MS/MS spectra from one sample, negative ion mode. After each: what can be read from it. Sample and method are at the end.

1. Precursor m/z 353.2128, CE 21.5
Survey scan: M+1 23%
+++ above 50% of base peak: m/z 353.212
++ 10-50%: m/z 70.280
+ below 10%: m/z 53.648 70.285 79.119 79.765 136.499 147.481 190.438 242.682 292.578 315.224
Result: Ion formula probably C23H29O3-. A better scan would help confirm this. It comes off at 21.5 min.

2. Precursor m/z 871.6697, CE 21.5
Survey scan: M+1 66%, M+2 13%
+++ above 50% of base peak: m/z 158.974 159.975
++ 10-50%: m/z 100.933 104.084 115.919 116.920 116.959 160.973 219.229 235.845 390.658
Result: Ion formula probably C53H91O9-. Much of the strong signal is not assigned to this ion. It comes off at 24.1 min.

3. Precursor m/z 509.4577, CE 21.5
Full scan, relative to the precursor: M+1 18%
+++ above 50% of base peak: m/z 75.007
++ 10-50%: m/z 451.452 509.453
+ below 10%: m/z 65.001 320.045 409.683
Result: Tentative formulas, best first: C26H62N4O3P- (51% of fragment height). It comes off at 21.9 min.

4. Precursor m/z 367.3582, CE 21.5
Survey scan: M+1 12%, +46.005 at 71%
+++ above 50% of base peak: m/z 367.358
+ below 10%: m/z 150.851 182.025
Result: Composition C24H47O2-; not identified further. Possibly formed in the source. It comes off at 16.3 min.

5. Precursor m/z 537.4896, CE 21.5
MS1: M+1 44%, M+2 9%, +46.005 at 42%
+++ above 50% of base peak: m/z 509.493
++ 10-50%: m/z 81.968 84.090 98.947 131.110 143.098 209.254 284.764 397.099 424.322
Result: Ion formula probably C34H65O4-. It comes off at 23.9 min.

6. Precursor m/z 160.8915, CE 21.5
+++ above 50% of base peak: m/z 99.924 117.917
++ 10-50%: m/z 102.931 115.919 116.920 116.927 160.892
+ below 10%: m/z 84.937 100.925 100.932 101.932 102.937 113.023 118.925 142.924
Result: Reads as inorganic or metal-containing ion. The spectrum may be mixed. It comes off at 20.0 min.

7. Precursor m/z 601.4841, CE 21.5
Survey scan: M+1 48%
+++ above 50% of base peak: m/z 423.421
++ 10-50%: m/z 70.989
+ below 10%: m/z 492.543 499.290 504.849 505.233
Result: Ion formula probably C38H65O5-. It comes off at 23.4 min.
Peak assignments: 423.421 C28H55O2-

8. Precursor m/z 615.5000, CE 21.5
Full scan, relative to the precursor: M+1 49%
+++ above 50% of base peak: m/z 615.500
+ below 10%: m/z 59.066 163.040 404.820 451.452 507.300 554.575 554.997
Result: Ion formula probably C39H67O5-. It comes off at 22.3 min.
Peak assignments: 615.500 C39H67O5- precursor | 451.452 C30H59O2- | 163.040 C9H7O3-

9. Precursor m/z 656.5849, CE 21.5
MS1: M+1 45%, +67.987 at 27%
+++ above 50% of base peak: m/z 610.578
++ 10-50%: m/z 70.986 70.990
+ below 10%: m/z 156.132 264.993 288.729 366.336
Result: Ion formula probably C39H78NO6-. Class: Sphingolipids. It comes off at 19.1 min.
Peak assignments: 610.578 C38H76NO4-

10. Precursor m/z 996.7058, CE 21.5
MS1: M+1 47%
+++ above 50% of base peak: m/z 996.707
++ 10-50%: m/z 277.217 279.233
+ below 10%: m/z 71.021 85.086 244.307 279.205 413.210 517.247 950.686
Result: Ion formula probably C59H99NO9P-. It comes off at 18.7 min.
Peak assignments: 996.707 C59H99NO9P- precursor | 413.210 C21H34O6P- | 279.233 C18H31O2- | 277.217 C18H29O2-

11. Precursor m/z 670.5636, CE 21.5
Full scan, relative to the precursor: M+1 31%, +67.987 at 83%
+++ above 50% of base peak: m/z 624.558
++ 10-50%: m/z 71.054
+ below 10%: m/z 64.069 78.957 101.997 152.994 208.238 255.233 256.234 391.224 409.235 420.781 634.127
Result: Tentative formulas, best first: C39H76NO7- (36% of fragment height). Assuming C39H76NO7-: peaks explained: 624.558 C38H74NO5-, 255.233 C16H31O2-. Precursor loses CH2O2 to 624.558. It comes off at 17.1 min.

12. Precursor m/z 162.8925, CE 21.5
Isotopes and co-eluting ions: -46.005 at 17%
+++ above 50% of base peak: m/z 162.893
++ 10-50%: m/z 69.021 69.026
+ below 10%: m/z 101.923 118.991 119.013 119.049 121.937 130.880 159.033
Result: Reads as inorganic or metal-containing ion. A better scan would help confirm this. It comes off at 24.1 min.

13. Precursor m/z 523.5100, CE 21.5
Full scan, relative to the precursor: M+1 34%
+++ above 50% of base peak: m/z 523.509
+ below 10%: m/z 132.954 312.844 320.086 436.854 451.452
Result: Ion formula probably C34H67O3-. It comes off at 23.3 min.

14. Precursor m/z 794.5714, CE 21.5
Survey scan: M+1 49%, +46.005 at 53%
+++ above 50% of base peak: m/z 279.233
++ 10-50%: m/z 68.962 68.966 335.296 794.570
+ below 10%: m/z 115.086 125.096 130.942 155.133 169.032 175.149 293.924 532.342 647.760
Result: Ion formula probably C45H81NO8P-. This ion alone may not settle the call. It comes off at 17.3 min.
Peak assignments: 794.570 C45H81NO8P- precursor | 532.342 C27H51NO7P- | 335.296 C22H39O2- | 279.233 C18H31O2-

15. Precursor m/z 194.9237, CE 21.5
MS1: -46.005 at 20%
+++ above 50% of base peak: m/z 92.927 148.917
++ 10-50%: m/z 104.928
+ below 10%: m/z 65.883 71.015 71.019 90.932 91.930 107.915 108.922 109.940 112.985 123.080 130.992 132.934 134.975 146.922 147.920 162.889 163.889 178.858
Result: Reads as inorganic or metal-containing ion. It comes off at 18.6 min.

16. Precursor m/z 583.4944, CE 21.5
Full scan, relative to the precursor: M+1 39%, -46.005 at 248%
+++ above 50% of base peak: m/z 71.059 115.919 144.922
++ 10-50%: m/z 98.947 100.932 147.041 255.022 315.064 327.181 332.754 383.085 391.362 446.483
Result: Ion formula probably C35H67O6-. This ion alone may not settle the call. Much of the strong signal is not assigned to this ion. It comes off at 23.9 min.

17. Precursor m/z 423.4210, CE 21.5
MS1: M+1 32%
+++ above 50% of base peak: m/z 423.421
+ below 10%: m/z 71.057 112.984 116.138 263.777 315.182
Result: Ion formula probably C28H55O2-. It comes off at 24.1 min.

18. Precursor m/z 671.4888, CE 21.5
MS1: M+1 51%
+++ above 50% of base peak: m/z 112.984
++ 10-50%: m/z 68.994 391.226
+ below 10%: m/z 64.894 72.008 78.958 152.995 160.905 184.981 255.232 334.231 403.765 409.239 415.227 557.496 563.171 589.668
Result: Ion formula probably C39H66F3O5-. This ion alone may not settle the call. It comes off at 21.4 min.

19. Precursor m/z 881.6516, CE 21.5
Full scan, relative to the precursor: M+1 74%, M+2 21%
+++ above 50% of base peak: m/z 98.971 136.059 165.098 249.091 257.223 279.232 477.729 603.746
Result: [M+HCOO]- of C53H88O7; a weak lead is CCCCCC=CCC=CCCCCCCCC(=O)OCC1OC(OC2CCC3(C)C(=CCC4C3CCC3(C)C(C(C)C=CC(CC)C(C)C)CCC43)C2)C(O)C(O)C1O or something close to it. It comes off at 22.2 min.

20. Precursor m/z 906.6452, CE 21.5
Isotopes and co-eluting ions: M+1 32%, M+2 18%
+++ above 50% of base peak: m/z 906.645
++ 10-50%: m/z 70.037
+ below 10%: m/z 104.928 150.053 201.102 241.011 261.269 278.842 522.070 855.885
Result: Ion formula probably C48H93NO12P-. A better scan would help confirm this. It comes off at 18.7 min.

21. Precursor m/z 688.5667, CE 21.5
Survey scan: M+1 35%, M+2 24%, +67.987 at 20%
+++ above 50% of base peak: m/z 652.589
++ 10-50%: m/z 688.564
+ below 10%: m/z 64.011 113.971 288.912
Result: Reads as inorganic or metal-containing ion. It comes off at 19.6 min.

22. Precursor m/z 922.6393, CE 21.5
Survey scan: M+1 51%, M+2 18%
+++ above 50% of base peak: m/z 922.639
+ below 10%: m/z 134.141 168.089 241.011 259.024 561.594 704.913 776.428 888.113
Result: Tentatively the lipid PI-Cer 41:1;O2 (C47H92NO11P, [M+HCOO]-). It comes off at 18.3 min.
Peak assignments: 922.639 C48H93NO13P- precursor | 259.024 C13H7O6- | 241.011 C6H10O8P-

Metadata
Source: Solanum lycopersicum
MS platform: Thermo Q Exactive Plus Orbitrap
Sample: strain: Moneymaker; extract: isopropanol/chloroform/methanol lipid extraction; method: C30 reversed phase, negative mode; treatment: hypoxia (48 h waterlogging); material: roots; chromatography: Reversed phase; Thermo Accucore C30 (150 x 2.1mm,2.6um)
Data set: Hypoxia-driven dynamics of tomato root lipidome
